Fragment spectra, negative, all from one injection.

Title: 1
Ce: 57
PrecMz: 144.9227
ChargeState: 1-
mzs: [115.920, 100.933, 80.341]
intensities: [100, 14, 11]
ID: Reads as inorganic or metal-containing ion. RT = 3.6 min

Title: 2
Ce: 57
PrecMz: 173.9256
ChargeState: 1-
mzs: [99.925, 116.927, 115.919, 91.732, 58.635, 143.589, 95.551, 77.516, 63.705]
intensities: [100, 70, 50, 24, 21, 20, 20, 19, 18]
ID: Reads as metal adduct ion. RT = 3.6 min

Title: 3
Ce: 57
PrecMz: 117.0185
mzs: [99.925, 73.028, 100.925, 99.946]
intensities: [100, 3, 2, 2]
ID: The ion is C4H5O4-. The spectrum may be mixed. RT = 3.7 min

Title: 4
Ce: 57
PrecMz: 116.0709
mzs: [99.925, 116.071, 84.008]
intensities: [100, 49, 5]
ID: The ion is C5H10NO2-. A better scan would help confirm this. The spectrum may be mixed. RT = 3.7 min

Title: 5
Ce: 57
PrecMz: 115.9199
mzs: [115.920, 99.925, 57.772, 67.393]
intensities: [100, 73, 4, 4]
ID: Reads as inorganic or metal-containing ion. A better scan would help confirm this. The spectrum may be mixed. RT = 3.7 min

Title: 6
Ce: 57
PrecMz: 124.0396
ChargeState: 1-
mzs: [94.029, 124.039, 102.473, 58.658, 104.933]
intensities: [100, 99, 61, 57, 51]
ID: The ion is C6H6NO2-. A better scan would help confirm this. RT = 3.7 min

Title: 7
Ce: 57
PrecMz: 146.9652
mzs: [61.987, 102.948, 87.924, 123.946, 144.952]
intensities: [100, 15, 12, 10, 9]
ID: Reads as inorganic or metal-containing ion. A better scan would help confirm this. RT = 3.7 min

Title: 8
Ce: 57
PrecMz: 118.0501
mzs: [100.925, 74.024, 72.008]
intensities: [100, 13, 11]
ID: The ion is C4H8NO3-. The spectrum may be mixed. RT = 3.7 min

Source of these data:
Mass spectrometer: Thermo Q Exactive HF hybrid Orbitrap
Material: bacterial growth medium
Treatment: Dexchlorpheniraminemaleate
Run type: medium control
Dose: 20 µM
Medium: Brain Heart Infusion
Sample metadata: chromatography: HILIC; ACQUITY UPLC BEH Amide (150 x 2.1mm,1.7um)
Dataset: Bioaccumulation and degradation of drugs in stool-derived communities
